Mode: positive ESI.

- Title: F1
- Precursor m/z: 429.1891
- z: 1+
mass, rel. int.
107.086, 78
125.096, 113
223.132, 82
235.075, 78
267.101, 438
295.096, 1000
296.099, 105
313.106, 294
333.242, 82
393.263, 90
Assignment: Best ion formula, uncertain: C24H29O7+. A better scan would help confirm this. Confidence 0.74. Retention 319 s.
Fragment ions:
  107.086 C8H11+
  125.096 C8H13O+
  223.132 C13H19O3+
  235.075 C16H11O2+
  267.101 C17H15O3+
  295.096 C18H15O4+
  313.106 C18H17O5+

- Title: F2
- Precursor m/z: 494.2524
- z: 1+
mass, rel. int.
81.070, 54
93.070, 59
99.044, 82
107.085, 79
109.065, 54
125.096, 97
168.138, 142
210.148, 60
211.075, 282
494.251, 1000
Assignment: Tentative formulas, best first: C29H36NO6+ 0.71. Assuming C29H36NO6+: peaks explained: 211.075 C14H11O2+, 210.148 C12H20NO2+, 168.138 C10H18NO+, 125.096 C8H13O+, 109.065 C7H9O+, 107.085 C8H11+, 99.044 C5H7O2+, 93.070 C7H9+, 81.070 C6H9+. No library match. Retention 322 s.

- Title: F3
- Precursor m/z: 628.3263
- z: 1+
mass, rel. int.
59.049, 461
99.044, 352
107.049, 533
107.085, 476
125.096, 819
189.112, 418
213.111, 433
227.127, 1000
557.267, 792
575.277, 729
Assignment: Tentative formulas, best first: C38H46NO7+ 0.65. Assuming C38H46NO7+: main product ions: 575.277 C38H39O5+, 557.267 C38H37O4+, 227.127 C12H19O4+, 213.111 C11H17O4+, 189.112 C9H17O4+, 125.096 C8H13O+, 107.085 C8H11+, 107.049 C7H7O+, 99.044 C5H7O2+, 59.049 C3H7O+. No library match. Retention 333 s.

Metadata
Mass spectrometer: Q Exactive
Study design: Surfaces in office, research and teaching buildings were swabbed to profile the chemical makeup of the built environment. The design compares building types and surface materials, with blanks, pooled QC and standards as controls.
Run type: blank
Method: C18 positive ESI Q Exactive Plus
Data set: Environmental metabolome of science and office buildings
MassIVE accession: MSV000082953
